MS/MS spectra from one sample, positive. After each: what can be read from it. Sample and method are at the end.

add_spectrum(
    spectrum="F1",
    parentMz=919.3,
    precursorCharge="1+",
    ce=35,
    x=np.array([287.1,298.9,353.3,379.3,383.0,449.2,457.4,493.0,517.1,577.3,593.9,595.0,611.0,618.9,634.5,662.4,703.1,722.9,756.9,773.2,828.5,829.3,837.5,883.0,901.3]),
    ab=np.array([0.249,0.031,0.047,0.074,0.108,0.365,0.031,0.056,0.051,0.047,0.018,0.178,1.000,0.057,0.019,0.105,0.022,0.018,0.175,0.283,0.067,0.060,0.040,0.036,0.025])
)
Ion formula probably C39H51O25+. A better scan would help confirm this. Elutes at 961 s.
Candidates for C39H50O25 [M+H]+, with the chance of each: CC1OC(OCC2OC(Oc3c(-c4ccc(O)cc4)oc4cc(OC5OC(CO)C(O)C(O)C5O)cc(O)c4c3=O)C(O)C(OC3OC(CO)C(O)C(O)C3O)C2O)C(O)C(O)C1O 0.13; CC1OC(OCC2OC(OC3C(Oc4c(-c5ccc(O)c(O)c5)oc5cc(OC6OC(C)C(O)C(O)C6O)cc(O)c5c4=O)OC(CO)C(O)C3O)C(O)C(O)C2O)C(O)C(O)C1O 0.05; CC1OC(OCC2OC(Oc3c(-c4ccc(O)cc4)oc4cc(OC5OC(CO)C(O)C(O)C5O)cc(O)c4c3=O)C(O)C(O)C2OC2OC(CO)C(O)C(O)C2O)C(O)C(O)C1O 0.03; not listed 0.79

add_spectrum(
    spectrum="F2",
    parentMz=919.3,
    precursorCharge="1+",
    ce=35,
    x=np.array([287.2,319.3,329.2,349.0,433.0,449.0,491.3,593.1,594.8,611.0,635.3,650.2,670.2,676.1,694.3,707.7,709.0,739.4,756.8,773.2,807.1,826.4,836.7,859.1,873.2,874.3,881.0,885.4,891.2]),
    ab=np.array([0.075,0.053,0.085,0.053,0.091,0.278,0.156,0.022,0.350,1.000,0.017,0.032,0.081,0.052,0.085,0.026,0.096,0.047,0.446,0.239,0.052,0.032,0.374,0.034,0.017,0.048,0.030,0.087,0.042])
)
Ion formula probably C39H51O25+. A better scan would help confirm this. Elutes at 962 s.
Candidates for C39H50O25 [M+H]+, with the chance of each: CC1OC(OCC2OC(Oc3c(-c4ccc(O)cc4)oc4cc(OC5OC(CO)C(O)C(O)C5O)cc(O)c4c3=O)C(O)C(OC3OC(CO)C(O)C(O)C3O)C2O)C(O)C(O)C1O 0.13; CC1OC(OCC2OC(OC3C(Oc4c(-c5ccc(O)c(O)c5)oc5cc(OC6OC(C)C(O)C(O)C6O)cc(O)c5c4=O)OC(CO)C(O)C3O)C(O)C(O)C2O)C(O)C(O)C1O 0.05; CC1OC(OCC2OC(Oc3c(-c4ccc(O)cc4)oc4cc(OC5OC(CO)C(O)C(O)C5O)cc(O)c4c3=O)C(O)C(O)C2OC2OC(CO)C(O)C(O)C2O)C(O)C(O)C1O 0.03; not listed 0.79

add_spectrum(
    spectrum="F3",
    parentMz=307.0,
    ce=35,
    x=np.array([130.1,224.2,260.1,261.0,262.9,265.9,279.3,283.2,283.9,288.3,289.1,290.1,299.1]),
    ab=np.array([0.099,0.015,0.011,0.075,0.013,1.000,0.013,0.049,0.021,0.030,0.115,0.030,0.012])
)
Reads as inorganic or metal-containing ion. A better scan would help confirm this. Elutes at 965 s.

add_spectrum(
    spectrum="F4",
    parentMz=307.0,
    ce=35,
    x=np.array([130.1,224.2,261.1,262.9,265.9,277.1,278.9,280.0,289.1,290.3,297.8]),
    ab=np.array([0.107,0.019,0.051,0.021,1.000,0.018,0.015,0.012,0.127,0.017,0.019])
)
Reads as inorganic or metal-containing ion. A better scan would help confirm this. Elutes at 966 s.

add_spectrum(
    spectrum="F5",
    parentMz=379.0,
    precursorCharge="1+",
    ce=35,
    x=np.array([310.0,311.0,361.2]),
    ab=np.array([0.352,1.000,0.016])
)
Reads as inorganic or metal-containing ion. A better scan would help confirm this. Elutes at 970 s.

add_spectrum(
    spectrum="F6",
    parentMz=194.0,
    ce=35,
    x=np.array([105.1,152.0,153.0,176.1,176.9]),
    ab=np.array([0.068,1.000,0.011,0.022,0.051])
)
Reads as inorganic or metal-containing ion. Elutes at 976 s.

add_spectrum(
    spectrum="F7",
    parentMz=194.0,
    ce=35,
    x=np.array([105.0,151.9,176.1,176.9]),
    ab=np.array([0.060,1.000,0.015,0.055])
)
Reads as inorganic or metal-containing ion. Elutes at 984 s.

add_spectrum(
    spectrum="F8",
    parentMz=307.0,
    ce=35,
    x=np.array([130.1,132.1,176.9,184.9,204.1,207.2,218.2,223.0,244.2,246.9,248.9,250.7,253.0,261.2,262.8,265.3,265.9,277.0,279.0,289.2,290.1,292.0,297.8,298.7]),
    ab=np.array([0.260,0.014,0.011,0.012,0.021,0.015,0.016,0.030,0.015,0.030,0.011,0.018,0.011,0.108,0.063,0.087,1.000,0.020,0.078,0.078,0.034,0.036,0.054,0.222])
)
Reads as inorganic or metal-containing ion. A better scan would help confirm this. Elutes at 996 s.

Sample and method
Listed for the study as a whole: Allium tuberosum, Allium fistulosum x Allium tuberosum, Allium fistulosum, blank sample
MS platform: LTQ-FT (Thermo Fisher Scientific)
Sample metadata: organism: Allium fistulosum x Allium tuberosum; cultivar: Nakamidori; tissue: leaf
Title: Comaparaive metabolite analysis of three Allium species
